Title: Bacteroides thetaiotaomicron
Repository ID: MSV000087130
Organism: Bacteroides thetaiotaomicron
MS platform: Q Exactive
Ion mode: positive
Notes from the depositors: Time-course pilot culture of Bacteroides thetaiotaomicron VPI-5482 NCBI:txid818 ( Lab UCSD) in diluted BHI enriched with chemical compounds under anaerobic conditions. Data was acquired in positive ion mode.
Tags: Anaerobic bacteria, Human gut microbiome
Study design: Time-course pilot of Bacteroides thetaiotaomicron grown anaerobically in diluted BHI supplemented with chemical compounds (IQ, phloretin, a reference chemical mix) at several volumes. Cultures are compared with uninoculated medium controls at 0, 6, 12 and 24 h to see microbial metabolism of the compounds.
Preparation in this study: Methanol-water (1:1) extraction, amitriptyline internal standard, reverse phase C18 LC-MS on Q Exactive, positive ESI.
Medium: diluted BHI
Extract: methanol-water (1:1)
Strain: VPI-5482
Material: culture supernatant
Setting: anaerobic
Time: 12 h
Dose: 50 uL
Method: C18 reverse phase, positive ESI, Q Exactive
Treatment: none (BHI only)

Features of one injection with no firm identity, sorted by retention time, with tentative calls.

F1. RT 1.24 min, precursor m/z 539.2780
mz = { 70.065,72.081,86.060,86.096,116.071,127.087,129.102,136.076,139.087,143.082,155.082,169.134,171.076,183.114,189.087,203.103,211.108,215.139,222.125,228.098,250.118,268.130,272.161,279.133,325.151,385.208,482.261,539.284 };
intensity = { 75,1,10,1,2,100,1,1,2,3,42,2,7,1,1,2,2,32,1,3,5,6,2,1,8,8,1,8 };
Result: Fragments with one fitting formula: 171.076 C7H11N2O3+, 155.082 C7H11N2O2+, 127.087 C6H11N2O+, 86.060 C4H8NO+, 70.065 C4H8N+. Candidate ion formulas, none certain: C27H43N2O7S+ 0.23. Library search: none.

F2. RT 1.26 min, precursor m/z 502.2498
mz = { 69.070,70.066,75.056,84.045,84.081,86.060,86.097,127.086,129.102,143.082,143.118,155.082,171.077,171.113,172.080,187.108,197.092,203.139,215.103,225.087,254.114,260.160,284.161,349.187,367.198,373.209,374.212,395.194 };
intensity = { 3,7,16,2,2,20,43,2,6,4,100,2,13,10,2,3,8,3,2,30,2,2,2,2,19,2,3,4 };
ion = ["","C4H8N+","C2H7N2O+","","","C4H8NO+","C5H12N+","","C6H13N2O+","C6H11N2O2+","C7H15N2O+","","C7H11N2O3+","C8H15N2O2+","","","C9H13N2O3+","","","C10H13N2O4+","","","","","","","","C18H27N4O6+"]
Result: Tentative composition C21H36N5O9+. (p = 0.53)

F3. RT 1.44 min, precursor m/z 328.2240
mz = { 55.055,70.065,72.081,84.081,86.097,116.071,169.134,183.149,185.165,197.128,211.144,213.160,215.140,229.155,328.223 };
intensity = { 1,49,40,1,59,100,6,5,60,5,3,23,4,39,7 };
ion = ["","C4H8N+","C4H10N+","","C5H12N+","C5H10NO2+","C9H17N2O+","C10H19N2O+","C10H21N2O+","C10H17N2O2+","","C11H21N2O2+","","C11H21N2O3+","precursor"]
Result: [M+H]+ of C16H29N3O4; a weak lead is Leu-Val-Pro, CC(C)CC(N)C(=O)NC(C(=O)N1CCCC1C(=O)O)C(C)C or something close to it. Class: Carboxylic acids and derivatives. (p = 0.52).
Ranked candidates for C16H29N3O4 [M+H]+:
Ile-Val-Pro, CCC(C)C(N)C(=O)NC(C(=O)N1CCCC1C(=O)O)C(C)C, p=0.14
Leu-Val-Pro, CC(C)CC(N)C(=O)NC(C(=O)N1CCCC1C(=O)O)C(C)C, p=0.06
Val-Ile-Pro, CCC(C)C(NC(=O)C(N)C(C)C)C(=O)N1CCCC1C(=O)O, p=0.06
something else, p=0.74

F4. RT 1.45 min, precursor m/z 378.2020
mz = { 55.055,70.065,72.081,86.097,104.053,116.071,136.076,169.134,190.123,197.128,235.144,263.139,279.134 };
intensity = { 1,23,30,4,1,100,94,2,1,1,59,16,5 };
ion = ["","C4H8N+","C4H10N+","C5H12N+","","C5H10NO2+","C8H10NO+","","","","C13H19N2O2+","C14H19N2O3+","C14H19N2O4+"]
Result: [M+H]+ of C19H27N3O5; a weak lead is Tyr-Val-Pro, CC(C)C(NC(=O)C(N)Cc1ccc(O)cc1)C(=O)N1CCCC1C(=O)O or something close to it. Class: Carboxylic acids and derivatives. (p = 0.52).
Ranked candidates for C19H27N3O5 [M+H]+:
Val-Tyr-Pro, CC(C)C(N)C(=O)NC(Cc1ccc(O)cc1)C(=O)N1CCCC1C(=O)O, p=0.27
Tyr-Val-Pro, CC(C)C(NC(=O)C(N)Cc1ccc(O)cc1)C(=O)N1CCCC1C(=O)O, p=0.20
something else, p=0.53

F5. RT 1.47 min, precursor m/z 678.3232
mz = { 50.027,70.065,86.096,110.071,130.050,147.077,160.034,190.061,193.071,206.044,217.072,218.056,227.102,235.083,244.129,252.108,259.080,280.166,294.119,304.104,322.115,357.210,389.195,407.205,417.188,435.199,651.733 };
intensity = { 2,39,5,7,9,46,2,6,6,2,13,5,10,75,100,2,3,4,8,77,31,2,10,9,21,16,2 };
ion = ["","C4H8N+","C5H12N+","C5H8N3+","C5H8NO3+","C5H11N2O3+","","C9H8N3O2+","","","C10H9N4O2+","C10H8N3O3+","C10H15N2O4+","","","","","","","","","","","","","",""]
Result: Tentative composition C29H44N9O10+. Class: Polypeptides. (p = 0.85)

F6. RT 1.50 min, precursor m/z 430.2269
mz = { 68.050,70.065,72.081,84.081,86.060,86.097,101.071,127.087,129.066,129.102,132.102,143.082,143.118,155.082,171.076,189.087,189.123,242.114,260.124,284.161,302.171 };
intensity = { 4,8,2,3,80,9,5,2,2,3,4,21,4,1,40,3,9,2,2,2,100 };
ion = ["C4H6N+","C4H8N+","","","C4H8NO+","C5H12N+","C4H9N2O+","","","","","C6H11N2O2+","","","C7H11N2O3+","","C8H17N2O3+","","","","C13H24N3O5+"]
Result: Ion C18H32N5O7+, likely [M+H]+ of C18H31N5O7; structure open. Class: Carboxylic acids and derivatives. A better scan would help confirm this. (p = 0.91).
Ranked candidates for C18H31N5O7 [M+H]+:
CC(C)CC(NC(=O)CN)C(=O)N1CC(O)CC1C(=O)NCC(=O)NC(C)C(=O)O (in silico), p=0.08
CCC(C)C(NC(=O)CN)C(=O)N1CC(O)CC1C(=O)NCC(=O)NC(C)C(=O)O (in silico), p=0.03
something else, p=0.89

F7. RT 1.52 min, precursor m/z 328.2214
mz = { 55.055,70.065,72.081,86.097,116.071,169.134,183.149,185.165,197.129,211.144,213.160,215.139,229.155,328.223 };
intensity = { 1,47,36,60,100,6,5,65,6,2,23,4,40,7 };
ion = ["","C4H8N+","C4H10N+","C5H12N+","C5H10NO2+","C9H17N2O+","C10H19N2O+","C10H21N2O+","C10H17N2O2+","","C11H21N2O2+","","C11H21N2O3+","precursor"]
Result: [M+H]+ of C16H29N3O4; a weak lead is Leu-Val-Pro, CC(C)CC(N)C(=O)NC(C(=O)N1CCCC1C(=O)O)C(C)C or something close to it. (p = 0.52).
Ranked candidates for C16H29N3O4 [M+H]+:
Ile-Val-Pro, CCC(C)C(N)C(=O)NC(C(=O)N1CCCC1C(=O)O)C(C)C, p=0.10
Val-Ile-Pro, CCC(C)C(NC(=O)C(N)C(C)C)C(=O)N1CCCC1C(=O)O, p=0.08
Leu-Val-Pro, CC(C)CC(N)C(=O)NC(C(=O)N1CCCC1C(=O)O)C(C)C, p=0.06
Val-Leu-Pro, CC(C)CC(NC(=O)C(N)C(C)C)C(=O)N1CCCC1C(=O)O, p=0.04
something else, p=0.72

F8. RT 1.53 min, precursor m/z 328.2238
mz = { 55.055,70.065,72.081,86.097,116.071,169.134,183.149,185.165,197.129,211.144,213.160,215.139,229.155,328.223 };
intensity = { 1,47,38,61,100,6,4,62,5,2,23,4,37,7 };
ion = ["","C4H8N+","C4H10N+","C5H12N+","C5H10NO2+","C9H17N2O+","C10H19N2O+","C10H21N2O+","C10H17N2O2+","","C11H21N2O2+","","C11H21N2O3+","precursor"]
Result: [M+H]+ of C16H29N3O4; a weak lead is Leu-Val-Pro, CC(C)CC(N)C(=O)NC(C(=O)N1CCCC1C(=O)O)C(C)C or something close to it. (p = 0.52).
Ranked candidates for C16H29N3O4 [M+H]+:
Ile-Val-Pro, CCC(C)C(N)C(=O)NC(C(=O)N1CCCC1C(=O)O)C(C)C, p=0.14
Leu-Val-Pro, CC(C)CC(N)C(=O)NC(C(=O)N1CCCC1C(=O)O)C(C)C, p=0.06
Val-Ile-Pro, CCC(C)C(NC(=O)C(N)C(C)C)C(=O)N1CCCC1C(=O)O, p=0.06
something else, p=0.74
